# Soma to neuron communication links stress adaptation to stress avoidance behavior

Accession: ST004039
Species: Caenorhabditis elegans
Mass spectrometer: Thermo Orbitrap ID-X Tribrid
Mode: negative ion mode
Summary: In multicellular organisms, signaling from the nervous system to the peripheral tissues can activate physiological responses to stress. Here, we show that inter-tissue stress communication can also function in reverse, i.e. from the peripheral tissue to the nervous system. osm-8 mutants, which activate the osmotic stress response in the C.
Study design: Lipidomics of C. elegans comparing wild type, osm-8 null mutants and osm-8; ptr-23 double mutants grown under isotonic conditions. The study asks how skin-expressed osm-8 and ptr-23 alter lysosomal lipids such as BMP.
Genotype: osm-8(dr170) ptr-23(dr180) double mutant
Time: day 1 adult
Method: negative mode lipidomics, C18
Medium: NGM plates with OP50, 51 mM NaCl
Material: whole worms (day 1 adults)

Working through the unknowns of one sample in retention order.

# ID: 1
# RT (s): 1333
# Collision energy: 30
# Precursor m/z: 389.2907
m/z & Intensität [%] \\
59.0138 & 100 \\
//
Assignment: Ion formula probably C21H41O6-. This scan alone may not settle the call. The spectrum may be mixed.
Peaks: 59.0138: C2H3O2-

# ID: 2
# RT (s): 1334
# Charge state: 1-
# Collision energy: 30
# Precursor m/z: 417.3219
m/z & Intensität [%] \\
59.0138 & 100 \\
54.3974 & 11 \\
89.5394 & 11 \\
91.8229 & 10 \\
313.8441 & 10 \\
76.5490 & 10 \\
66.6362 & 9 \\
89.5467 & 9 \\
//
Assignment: The ion is C23H45O6-. This scan alone may not settle the call.
Peaks: 59.0138: C2H3O2-

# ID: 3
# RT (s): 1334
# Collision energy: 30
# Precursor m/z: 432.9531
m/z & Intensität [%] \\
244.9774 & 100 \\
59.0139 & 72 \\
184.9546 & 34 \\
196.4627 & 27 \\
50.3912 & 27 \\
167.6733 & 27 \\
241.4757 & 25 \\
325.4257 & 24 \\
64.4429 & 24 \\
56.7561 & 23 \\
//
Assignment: Reads as inorganic or metal-containing ion.

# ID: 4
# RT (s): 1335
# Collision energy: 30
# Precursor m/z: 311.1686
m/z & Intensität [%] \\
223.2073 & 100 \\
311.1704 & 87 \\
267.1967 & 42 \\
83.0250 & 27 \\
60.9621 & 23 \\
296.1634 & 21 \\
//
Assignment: Tentative formulas, best first: C17H27O3S-, score 0.43. The spectrum may be mixed.

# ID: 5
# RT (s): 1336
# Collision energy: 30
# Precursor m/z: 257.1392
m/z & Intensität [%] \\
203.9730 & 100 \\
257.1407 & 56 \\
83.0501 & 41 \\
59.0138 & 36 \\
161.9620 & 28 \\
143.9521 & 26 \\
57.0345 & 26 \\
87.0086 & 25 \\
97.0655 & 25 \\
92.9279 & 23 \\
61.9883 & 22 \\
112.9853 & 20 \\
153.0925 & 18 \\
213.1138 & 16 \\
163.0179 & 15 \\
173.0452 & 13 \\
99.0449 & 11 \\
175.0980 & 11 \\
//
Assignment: Ion formula probably C13H21O5-. The spectrum may be mixed.

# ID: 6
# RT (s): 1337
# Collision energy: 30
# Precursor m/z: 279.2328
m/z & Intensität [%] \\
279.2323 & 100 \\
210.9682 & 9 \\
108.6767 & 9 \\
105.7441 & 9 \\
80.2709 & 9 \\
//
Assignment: The ion is C18H31O2-. This scan alone may not settle the call.

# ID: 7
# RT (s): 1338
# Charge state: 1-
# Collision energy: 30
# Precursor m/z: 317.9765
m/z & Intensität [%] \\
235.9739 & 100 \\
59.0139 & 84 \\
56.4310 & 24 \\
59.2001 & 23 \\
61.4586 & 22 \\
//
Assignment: Reads as salt cluster ion (C6H11NO8PNaK-).

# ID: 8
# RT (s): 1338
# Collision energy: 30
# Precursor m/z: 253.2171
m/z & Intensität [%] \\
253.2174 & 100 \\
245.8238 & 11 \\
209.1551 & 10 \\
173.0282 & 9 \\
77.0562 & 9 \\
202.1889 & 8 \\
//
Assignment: The ion is C16H29O2-. This scan alone may not settle the call.
